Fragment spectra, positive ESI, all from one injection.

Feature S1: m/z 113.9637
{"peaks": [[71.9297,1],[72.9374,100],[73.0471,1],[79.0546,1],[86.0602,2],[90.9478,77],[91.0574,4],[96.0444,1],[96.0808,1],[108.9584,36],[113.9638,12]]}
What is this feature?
Probably not a sample metabolite as such: iron adduct ion, FeC2H4NO+. Estimated probability 0.97. Retention time: 302 s.

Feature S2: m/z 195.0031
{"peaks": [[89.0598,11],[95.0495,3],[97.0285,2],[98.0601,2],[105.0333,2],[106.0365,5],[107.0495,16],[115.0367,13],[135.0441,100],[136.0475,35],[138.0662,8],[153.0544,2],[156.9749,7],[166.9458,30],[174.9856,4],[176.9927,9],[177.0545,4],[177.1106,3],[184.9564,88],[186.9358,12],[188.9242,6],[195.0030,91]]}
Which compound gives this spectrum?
Probably not a sample metabolite as such: calcium adduct ion, CaC7H9NOS+. Estimated probability 0.55. Retention time: 303 s.

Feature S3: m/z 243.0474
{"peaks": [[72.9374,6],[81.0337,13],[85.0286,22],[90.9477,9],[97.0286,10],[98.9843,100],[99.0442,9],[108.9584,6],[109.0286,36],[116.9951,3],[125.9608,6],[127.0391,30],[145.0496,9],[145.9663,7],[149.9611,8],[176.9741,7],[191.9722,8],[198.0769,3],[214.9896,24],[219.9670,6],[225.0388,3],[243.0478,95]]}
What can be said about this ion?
Fragments with one fitting formula: 145.0496 C6H9O4+, 127.0391 C6H7O3+, 99.0442 C5H7O2+, 97.0286 C5H5O2+, 85.0286 C4H5O2+, 81.0337 C5H5O+. Ranked ion formulas (unconfirmed): C8H12NaO7+ (57% of fragment height). Retention time: 305 s.

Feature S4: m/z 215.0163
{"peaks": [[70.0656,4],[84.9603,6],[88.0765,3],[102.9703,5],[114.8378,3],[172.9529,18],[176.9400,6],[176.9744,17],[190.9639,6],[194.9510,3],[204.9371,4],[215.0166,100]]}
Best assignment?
Reads as inorganic or metal-containing ion. Estimated probability 0.80. Retention time: 306 s.

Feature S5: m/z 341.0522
{"peaks": [[115.0366,100,"C3H8NaO3+"],[133.0350,4],[146.9727,2],[149.0209,11],[151.0453,1],[157.0482,1],[171.0506,1],[175.0455,4],[179.0338,6,"C9H7O4+"],[185.0295,1],[187.0453,1],[201.0609,4,"C5H13O8+"],[212.9822,5],[230.9937,24],[249.0043,19,"C6H10NaO7S+ (C3H8O3 lost)"],[281.0182,4],[341.0515,35,"precursor"]]}
Best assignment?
Likely O=S(=O)(O)CC1OC(OCC(O)CO)C(O)C(O)C1O or a close isomer (C9H18O10S, [M+Na]+). Estimated probability 0.71. Retention time: 309 s.
Chance of each structure for C9H18O10S [M+Na]+: 71% O=S(=O)(O)CC1OC(OCC(O)CO)C(O)C(O)C1O | 13% O=S(=O)(O)CC1OC(OC(CO)CO)C(O)C(O)C1O | 16% something else

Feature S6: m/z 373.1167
{"peaks": [[87.0264,6,"C4H7S+"],[89.0236,4,"C3H5O3+"],[93.0006,6,"C2H5O2S+"],[105.0370,19,"C4H9OS+"],[120.9955,30,"C3H5O3S+"],[121.0317,5,"C4H9O2S+"],[123.0475,4,"C4H11O2S+"],[132.9583,3],[144.9582,3],[147.0476,7,"C6H11O2S+"],[158.9741,4,"C5H3O4S+"],[164.9847,19,"C4H5O5S+"],[193.0529,37,"C7H13O4S+"],[198.9695,8],[206.9938,2],[211.0636,100,"C7H15O5S+"],[213.0010,2],[230.9940,2],[233.0122,5],[262.9305,5],[298.9512,6],[312.9664,2]]}
What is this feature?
Ion formula probably C13H25O10S+. This scan alone may not settle the call. Estimated probability 0.72. Retention time: 309 s.

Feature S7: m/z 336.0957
{"peaks": [[73.0287,2],[75.0443,37,"C3H7O2+"],[81.0337,11,"C5H5O+"],[85.0285,10,"C4H5O2+"],[93.0547,100,"C3H9O3+"],[97.0285,6,"C5H5O2+"],[99.0441,10,"C5H7O2+"],[109.0285,27,"C6H5O2+"],[110.0363,11,"C6H6O2+•"],[110.0813,5],[111.0442,2],[127.0390,28,"C6H7O3+"],[156.0114,1],[172.9908,1],[174.0220,1],[174.0585,3],[191.0010,37,"C6H7O5S+"],[209.0117,13,"C6H9O6S+"],[226.0387,1],[227.0224,2],[265.0371,9,"C9H13O7S+ (H9NO3 lost)"],[319.0704,4,"C9H19O10S+ (NH3 lost)"]]}
Identity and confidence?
[M+NH4]+ of C9H18O10S; a weak lead is O=S(=O)(O)CC1OC(OCC(O)CO)C(O)C(O)C1O or something close to it. Estimated probability 0.68. Retention time: 310 s.
Chance of each structure for C9H18O10S [M+NH4]+: 68% O=S(=O)(O)CC1OC(OCC(O)CO)C(O)C(O)C1O | 9% O=S(=O)(O)CC1OC(OC(CO)CO)C(O)C(O)C1O | 23% something else

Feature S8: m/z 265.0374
{"peaks": [[75.0444,1],[81.0337,100,"C5H5O+"],[83.0493,2],[103.0390,7,"C4H7O3+"],[109.0285,19,"C6H5O2+"],[127.0393,2],[155.0709,2],[163.0059,1],[183.0651,7,"C9H11O4+ (H2O3S lost)"],[191.0010,7,"C6H7O5S+ (C3H6O2 lost)"],[209.0117,3],[227.0228,2],[265.0375,15,"precursor"]]}
Identity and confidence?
Ion formula probably C9H13O7S+. Estimated probability 0.66. Retention time: 314 s.

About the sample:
Organism: Solanum lycopersicum
Mass spectrometer: Q Exactive
Sample: time: 2 days post planting; material: Seedling; extract: methanol-water (1:1); method: Scherzo column, positive ESI, Q Exactive
Project: Tomato Endophyte Positive Mode
